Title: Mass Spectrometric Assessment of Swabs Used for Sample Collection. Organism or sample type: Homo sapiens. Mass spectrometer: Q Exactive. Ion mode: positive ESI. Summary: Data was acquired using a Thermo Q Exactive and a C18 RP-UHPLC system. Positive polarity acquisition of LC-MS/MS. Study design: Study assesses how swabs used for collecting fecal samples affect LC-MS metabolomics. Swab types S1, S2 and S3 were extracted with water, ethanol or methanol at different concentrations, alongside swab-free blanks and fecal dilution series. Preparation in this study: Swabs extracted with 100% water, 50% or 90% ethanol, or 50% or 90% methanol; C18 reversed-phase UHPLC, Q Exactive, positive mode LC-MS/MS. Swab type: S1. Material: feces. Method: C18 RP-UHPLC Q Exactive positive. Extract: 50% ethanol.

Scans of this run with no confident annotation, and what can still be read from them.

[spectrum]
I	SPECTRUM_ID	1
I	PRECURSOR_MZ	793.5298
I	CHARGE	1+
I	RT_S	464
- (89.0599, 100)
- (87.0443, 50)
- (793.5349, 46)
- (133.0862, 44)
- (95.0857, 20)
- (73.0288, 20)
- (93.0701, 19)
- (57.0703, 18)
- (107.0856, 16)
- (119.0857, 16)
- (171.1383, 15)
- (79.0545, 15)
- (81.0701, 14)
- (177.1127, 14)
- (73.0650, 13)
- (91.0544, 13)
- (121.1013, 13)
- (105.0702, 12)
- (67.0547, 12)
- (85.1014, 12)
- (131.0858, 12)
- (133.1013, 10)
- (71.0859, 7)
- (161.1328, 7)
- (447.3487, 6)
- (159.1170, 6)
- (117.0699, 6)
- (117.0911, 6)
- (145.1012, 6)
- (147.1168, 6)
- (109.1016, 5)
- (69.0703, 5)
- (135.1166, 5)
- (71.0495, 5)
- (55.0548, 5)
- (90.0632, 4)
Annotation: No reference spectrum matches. Formula: undetermined. Fragments with one fitting formula: 171.1383 C10H19O2+, 161.1328 C12H17+, 159.1170 C12H15+, 147.1168 C11H15+, 145.1012 C11H13+, 135.1166 C10H15+, 131.0858 C10H11+, 121.1013 C9H13+, 119.0857 C9H11+, 117.0911 C6H13O2+, 117.0699 C9H9+, 109.1016 C8H13+, 107.0856 C8H11+, 105.0702 C8H9+, 95.0857 C7H11+, 93.0701 C7H9+, 91.0544 C7H7+, 89.0599 C4H9O2+, 87.0443 C4H7O2+, 85.1014 C6H13+, 81.0701 C6H9+, 79.0545 C6H7+, 73.0650 C4H9O+, 73.0288 C3H5O2+, 71.0859 C5H11+, 69.0703 C5H9+, 67.0547 C5H7+, 57.0703 C4H9+. Commonly read as 89.0599 (polyethylene glycol unit), though other structures fit.

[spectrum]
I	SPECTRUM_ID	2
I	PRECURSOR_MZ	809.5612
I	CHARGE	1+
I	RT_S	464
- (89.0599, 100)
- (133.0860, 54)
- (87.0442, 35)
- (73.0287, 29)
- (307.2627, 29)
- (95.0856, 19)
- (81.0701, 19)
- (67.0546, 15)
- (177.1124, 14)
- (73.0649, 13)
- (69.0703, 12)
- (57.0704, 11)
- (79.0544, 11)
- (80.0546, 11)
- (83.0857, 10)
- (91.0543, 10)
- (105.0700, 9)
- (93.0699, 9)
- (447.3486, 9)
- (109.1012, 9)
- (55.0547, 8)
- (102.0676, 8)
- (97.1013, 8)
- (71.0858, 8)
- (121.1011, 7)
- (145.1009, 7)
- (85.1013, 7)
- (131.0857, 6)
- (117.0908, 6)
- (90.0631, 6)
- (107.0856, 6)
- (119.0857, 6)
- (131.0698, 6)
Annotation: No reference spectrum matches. Formula: undetermined. Fragments with one fitting formula: 145.1009 C11H13+, 131.0857 C10H11+, 121.1011 C9H13+, 119.0857 C9H11+, 117.0908 C6H13O2+, 109.1012 C8H13+, 107.0856 C8H11+, 105.0700 C8H9+, 97.1013 C7H13+, 95.0856 C7H11+, 93.0699 C7H9+, 91.0543 C7H7+, 89.0599 C4H9O2+, 87.0442 C4H7O2+, 85.1013 C6H13+, 83.0857 C6H11+, 81.0701 C6H9+, 79.0544 C6H7+, 73.0649 C4H9O+, 73.0287 C3H5O2+, 71.0858 C5H11+, 69.0703 C5H9+, 67.0546 C5H7+, 57.0704 C4H9+, 55.0547 C4H7+. Commonly read as 89.0599 (polyethylene glycol unit), though other structures fit.

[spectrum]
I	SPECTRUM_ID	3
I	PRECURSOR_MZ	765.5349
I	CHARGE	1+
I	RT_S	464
- (765.5353, 100) C38H78NaO13+ precursor
- (89.0598, 97) C4H9O2+
- (133.0862, 47)
- (307.2628, 41) C20H35O2+
- (87.0443, 33) C4H7O2+
- (95.0855, 28) C7H11+
- (81.0700, 24) C6H9+
- (67.0547, 20) C5H7+
- (73.0286, 16) C3H5O2+
- (57.0704, 16) C4H9+
- (71.0858, 14) C5H11+
- (109.1011, 13) C8H13+
- (177.1124, 12)
- (171.1379, 11) C10H19O2+
- (93.0702, 11) C7H9+
- (85.1014, 11) C6H13+
- (91.0546, 10) C7H7+
- (79.0547, 9) C6H7+
- (447.3469, 9)
- (117.0913, 9) C6H13O2+
- (227.2005, 9) C14H27O2+
- (69.0704, 8) C5H9+
- (73.0652, 8) C4H9O+
- (119.0857, 8) C9H11+
- (107.0858, 8) C8H11+
- (105.0702, 8) C8H9+
- (103.0395, 7) C4H7O3+
- (131.0861, 7) C10H11+
- (133.1013, 7)
- (145.1016, 7) C11H13+
- (121.1013, 5) C9H13+
- (117.0702, 4) C9H9+
- (147.1171, 4) C11H15+
- (159.1173, 4) C12H15+
Annotation: Best ion formula, uncertain: C38H78NaO13+. Another ion of the same compound would help confirm this.

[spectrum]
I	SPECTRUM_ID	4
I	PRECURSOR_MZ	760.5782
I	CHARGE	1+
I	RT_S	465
- (89.0598, 100) C4H9O2+
- (133.0861, 50)
- (87.0441, 21) C4H7O2+
- (57.0704, 17) C4H9+
- (71.0859, 17) C5H11+
- (177.1119, 15)
- (85.1013, 14) C6H13+
- (73.0651, 10) C4H9O+
- (117.0910, 9) C6H13O2+
- (73.0287, 8) C3H5O2+
- (81.0699, 7) C6H9+
- (95.0855, 7) C7H11+
- (79.0544, 6) C6H7+
- (83.0858, 6) C6H11+
- (131.0705, 5) C6H11O3+
- (91.0541, 5) C7H7+
- (67.0546, 5) C5H7+
- (97.1012, 5) C7H13+
- (447.3473, 4)
Annotation: Likely formula C38H78O13 ([M+NH4]+, ion C38H82NO13+).
Candidates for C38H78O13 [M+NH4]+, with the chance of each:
CCCCCCCCCCCCCCOCCOCCOCCOCCOCCOCCOCCOCCOCCOCCOCCOCCO: 46%
none of these: 54%

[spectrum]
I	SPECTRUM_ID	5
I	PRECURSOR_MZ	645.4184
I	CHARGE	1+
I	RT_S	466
- (645.4190, 100) C32H62NaO11+ precursor
- (89.0598, 24) C4H9O2+
- (133.0860, 11)
- (87.0442, 9) C4H7O2+
- (283.2627, 6) C18H35O2+
- (73.0287, 5) C3H5O2+
- (57.0704, 5) C4H9+
- (177.1125, 4)
- (71.0858, 3) C5H11+
- (501.3044, 3) C24H46NaO9+
- (95.0856, 3) C7H11+
- (67.0546, 3) C5H7+
- (69.0703, 2) C5H9+
- (81.0701, 2) C6H9+
- (80.0545, 2)
- (109.1015, 2) C8H13+
- (102.0676, 2)
- (73.0651, 2) C4H9O+
- (85.1012, 1) C6H13+
- (93.0700, 1) C7H9+
- (171.1385, 1) C10H19O2+
- (284.2669, 1)
- (91.0541, 1) C7H7+
- (79.0545, 1) C6H7+
Annotation: Tentatively CCCCCCCC(=O)OCCOCCOCCOCCOCCOCCOCCOCCOC(=O)CCCCCCC or a related isomer (C32H62O11, [M+Na]+). Another ion of the same compound would help confirm this.

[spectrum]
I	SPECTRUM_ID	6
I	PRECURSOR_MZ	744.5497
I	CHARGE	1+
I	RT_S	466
- (269.2476, 100) C17H33O2+
- (89.0598, 60) C4H9O2+
- (115.0755, 30) C6H11O2+
- (133.0860, 24)
- (87.0443, 17) C4H7O2+
- (177.1129, 9)
- (270.2509, 9)
- (57.0704, 8) C4H9+
- (71.0858, 8) C5H11+
- (73.0287, 6) C3H5O2+
- (85.1014, 6) C6H13+
- (95.0856, 5) C7H11+
- (81.0702, 4) C6H9+
Annotation: Likely formula C37H74O13 ([M+NH4]+, ion C37H78NO13+).
Candidates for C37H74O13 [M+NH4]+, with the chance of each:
CCCCCCCCCCCCCCC(=O)OCCOCCOCCOCCOCCOCCOCCOCCOCCOCCOCCO (in silico): 19%
none of these: 81%

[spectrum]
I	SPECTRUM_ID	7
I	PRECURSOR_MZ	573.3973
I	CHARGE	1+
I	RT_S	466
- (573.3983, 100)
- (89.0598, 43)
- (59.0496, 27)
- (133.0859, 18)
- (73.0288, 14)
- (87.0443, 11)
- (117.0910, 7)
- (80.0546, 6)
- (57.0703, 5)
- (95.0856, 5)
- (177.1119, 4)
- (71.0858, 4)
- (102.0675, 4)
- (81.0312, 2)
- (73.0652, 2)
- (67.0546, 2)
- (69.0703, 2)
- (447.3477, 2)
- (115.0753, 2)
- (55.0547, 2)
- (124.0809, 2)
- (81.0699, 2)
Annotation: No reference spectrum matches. Ranked ion formulas (unconfirmed): C29H58NaO9+ 0.22; C31H57O9+ 0.15. Fragments with one fitting formula: 117.0910 C6H13O2+, 95.0856 C7H11+, 89.0598 C4H9O2+, 87.0443 C4H7O2+, 73.0652 C4H9O+, 73.0288 C3H5O2+, 71.0858 C5H11+, 67.0546 C5H7+, 59.0496 C3H7O+, 57.0703 C4H9+. Commonly read as 89.0598 (polyethylene glycol unit), though other structures fit.

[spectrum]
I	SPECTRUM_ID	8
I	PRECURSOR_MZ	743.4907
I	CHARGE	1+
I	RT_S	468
- (89.0598, 100) C4H9O2+
- (133.0860, 42)
- (87.0442, 30) C4H7O2+
- (73.0287, 23) C3H5O2+
- (115.0754, 19) C6H11O2+
- (81.0700, 15) C6H9+
- (57.0704, 15) C4H9+
- (69.0703, 14) C5H9+
- (177.1125, 13)
- (83.0857, 12) C6H11+
- (95.0856, 12) C7H11+
- (71.0859, 11) C5H11+
- (743.4919, 11) C38H72NaO12+ precursor
- (73.0652, 11) C4H9O+
- (67.0546, 11) C5H7+
- (79.0546, 9) C6H7+
- (55.0547, 9) C4H7+
- (85.1013, 8) C6H13+
- (145.1016, 7) C11H13+
- (91.0544, 7) C7H7+
- (102.0676, 7)
- (227.2003, 7) C14H27O2+
- (107.0853, 7) C8H11+
- (93.0701, 7) C7H9+
- (97.1012, 7) C7H13+
- (133.1014, 6)
- (71.0496, 6) C4H7O+
- (119.0856, 6) C9H11+
- (105.0701, 6) C8H9+
- (117.0701, 6) C9H9+
- (109.1012, 6) C8H13+
Annotation: Tentatively CCCCCC=CCC=CCCCCCCCC(=O)OCCOCCOCCOCCOCCOCCOCCOCCOCCOCCO or a related isomer (C38H72O12, [M+Na]+). Another ion of the same compound would help confirm this.

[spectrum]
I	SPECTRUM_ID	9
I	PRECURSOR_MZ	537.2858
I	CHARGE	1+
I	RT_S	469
- (537.2855, 100) C33H37N4O3+ precursor
- (509.2927, 30) C32H37N4O2+
- (89.0599, 25)
- (437.2704, 15) C29H33N4+
- (133.0862, 13)
- (87.0443, 12) C4H7O2+
- (103.0387, 10) C4H7O3+
- (57.0703, 8) C4H9+
- (73.0286, 7) C3H5O2+
- (71.0858, 6) C5H11+
- (255.2323, 6)
- (95.0856, 5) C7H11+
- (81.0701, 5) C6H9+
- (269.2477, 5)
- (59.0494, 5) C3H7O+
- (510.2932, 5)
- (69.0701, 3) C5H9+
- (422.2433, 3) C25H32N3O3+
- (67.0545, 3) C5H7+
- (115.0755, 2) C6H11O2+
- (102.0679, 2)
- (177.1125, 2)
- (85.1013, 2) C6H13+
- (436.2589, 2)
- (119.0853, 2) C9H11+
- (449.2270, 2)
- (282.2792, 2)
- (121.1013, 2) C9H13+
- (97.1014, 2) C7H13+
- (90.0629, 2)
- (133.1008, 2)
- (93.9548, 2)
- (522.2616, 1)
- (93.0700, 1) C7H9+
- (124.0812, 1)
- (135.1174, 1) C10H15+
Annotation: Best ion formula, uncertain: C33H37N4O3+. A better scan would help confirm this.

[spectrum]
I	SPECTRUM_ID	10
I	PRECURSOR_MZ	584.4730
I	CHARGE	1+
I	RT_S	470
- (89.0598, 100) C4H9O2+
- (133.0860, 46)
- (71.0859, 27) C5H11+
- (57.0704, 24) C4H9+
- (85.1013, 18) C6H13+
- (177.1123, 13)
- (73.0651, 8) C4H9O+
- (87.0442, 6) C4H7O2+
- (97.1013, 6) C7H13+
- (117.0910, 5) C6H13O2+
- (83.0857, 5) C6H11+
- (69.0702, 4) C5H9+
Annotation: Tentatively CCCCCCCCCCCCCCOCCOCCOCCOCCOCCOCCOCCOCCO or a related isomer (C30H62O9, [M+NH4]+).
Candidates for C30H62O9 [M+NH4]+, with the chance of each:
CCCCCCCCCCCCCCOCCOCCOCCOCCOCCOCCOCCOCCO: 50%
none of these: 50%

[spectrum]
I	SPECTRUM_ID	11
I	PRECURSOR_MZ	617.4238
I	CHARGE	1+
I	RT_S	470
- (617.4250, 100) C31H62NaO10+ precursor
- (89.0598, 58) C4H9O2+
- (133.0861, 28)
- (283.2630, 26) C18H35O2+
- (73.0288, 16) C3H5O2+
- (87.0442, 13) C4H7O2+
- (57.0704, 11) C4H9+
- (177.1124, 9)
- (71.0859, 8) C5H11+
- (102.0678, 6)
- (80.0547, 6)
- (85.1015, 6) C6H13+
- (73.0651, 5) C4H9O+
- (171.1381, 5) C10H19O2+
- (69.0702, 5) C5H9+
- (95.0855, 4) C7H11+
- (199.1696, 4) C12H23O2+
- (124.0808, 4)
- (117.0909, 4) C6H13O2+
- (83.0859, 3) C6H11+
- (97.1015, 3) C7H13+
- (284.2666, 3)
- (58.0419, 3)
- (131.0707, 3) C6H11O3+
- (375.2007, 3) C16H32NaO8+
- (447.3469, 3) C28H47O4+
- (90.0633, 3)
- (81.0700, 3) C6H9+
- (221.1391, 2) C10H21O5+
Annotation: Likely formula C31H62O10 ([M+Na]+, ion C31H62NaO10+). Another ion of the same compound would help confirm this.

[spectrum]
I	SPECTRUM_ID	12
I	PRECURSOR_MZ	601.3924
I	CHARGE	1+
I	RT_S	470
- (601.3929, 100) C30H58NaO10+ precursor
- (89.0598, 30) C4H9O2+
- (133.0861, 14)
- (283.2633, 14) C18H35O2+
- (87.0443, 9) C4H7O2+
- (73.0287, 8) C3H5O2+
- (57.0704, 5) C4H9+
- (71.0859, 4) C5H11+
- (284.2668, 4)
- (177.1124, 4)
- (73.0652, 3) C4H9O+
- (80.0547, 3)
- (102.0676, 3)
- (457.2786, 3) C22H42NaO8+
- (85.1014, 3) C6H13+
- (81.0701, 3) C6H9+
- (83.0857, 2) C6H11+
- (124.0810, 2)
- (95.0856, 2) C7H11+
- (69.0702, 2) C5H9+
- (447.3469, 2) C28H47O4+
- (171.1385, 2) C10H19O2+
- (55.0548, 2) C4H7+
- (67.0546, 2) C5H7+
- (109.1011, 2) C8H13+
Annotation: Best ion formula, uncertain: C30H58NaO10+.

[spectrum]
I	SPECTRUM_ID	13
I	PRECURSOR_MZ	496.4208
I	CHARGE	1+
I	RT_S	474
- (89.0598, 100)
- (133.0860, 45)
- (71.0859, 26) C5H11+
- (57.0704, 24) C4H9+
- (85.1014, 18) C6H13+
- (177.1123, 12)
- (283.1751, 7) C12H27O7+
- (73.0651, 5) C4H9O+
- (479.3949, 5) C26H55O7+
- (97.1013, 5) C7H13+
Annotation: Tentatively 3,6,9,12,15,18-Hexaoxadotriacontan-1-ol, CCCCCCCCCCCCCCOCCOCCOCCOCCOCCOCCO or a related isomer (C26H54O7, [M+NH4]+).
Candidates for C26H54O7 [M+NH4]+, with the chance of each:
3,6,9,12,15,18-Hexaoxadotriacontan-1-ol, CCCCCCCCCCCCCCOCCOCCOCCOCCOCCOCCO: 58%
none of these: 42%

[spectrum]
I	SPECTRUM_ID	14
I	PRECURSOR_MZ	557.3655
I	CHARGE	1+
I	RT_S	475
- (557.3663, 100) C28H54NaO9+ precursor
- (89.0598, 80) C4H9O2+
- (283.2632, 42) C18H35O2+
- (133.0860, 38)
- (87.0442, 27) C4H7O2+
- (73.0287, 17) C3H5O2+
- (57.0704, 15) C4H9+
- (177.1125, 12)
- (71.0858, 12) C5H11+
- (80.0548, 11)
- (102.0675, 8)
- (85.1012, 8) C6H13+
- (284.2659, 7)
- (73.0651, 6) C4H9O+
- (69.0701, 5) C5H9+
- (447.3451, 5) C26H48NaO4+
- (103.0388, 5) C4H7O3+
- (59.0495, 5) C3H7O+
- (117.0909, 4) C6H13O2+
- (97.1012, 4) C7H13+
- (131.0704, 4) C6H11O3+
- (124.0808, 4)
- (83.0855, 3) C6H11+
- (67.0545, 3) C5H7+
- (146.0936, 3)
- (90.0627, 3)
Annotation: Tentatively CCCCCCCCCCCCCCCC(=O)OCCOCCOCCOCCOCCOCC(=O)O or a related isomer (C28H54O9, [M+Na]+). A better scan would help confirm this.
Candidates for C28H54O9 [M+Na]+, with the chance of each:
CCCCCCCCCCCCCCCC(=O)OCCOCCOCCOCCOCCOCC(=O)O: 61%
none of these: 39%

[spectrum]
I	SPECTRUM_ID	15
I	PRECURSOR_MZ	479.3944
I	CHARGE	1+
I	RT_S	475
- (89.0598, 100)
- (133.0860, 35)
- (71.0859, 27) C5H11+
- (57.0704, 26) C4H9+
- (85.1014, 18) C6H13+
- (177.1124, 7)
- (73.0651, 5) C4H9O+
- (269.2476, 5)
Annotation: Tentatively 3,6,9,12,15,18-Hexaoxadotriacontan-1-ol, CCCCCCCCCCCCCCOCCOCCOCCOCCOCCOCCO or a related isomer (C26H54O7, [M+H]+).
Candidates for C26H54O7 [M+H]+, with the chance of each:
3,6,9,12,15,18-Hexaoxadotriacontan-1-ol, CCCCCCCCCCCCCCOCCOCCOCCOCCOCCOCCO: 67%
none of these: 33%
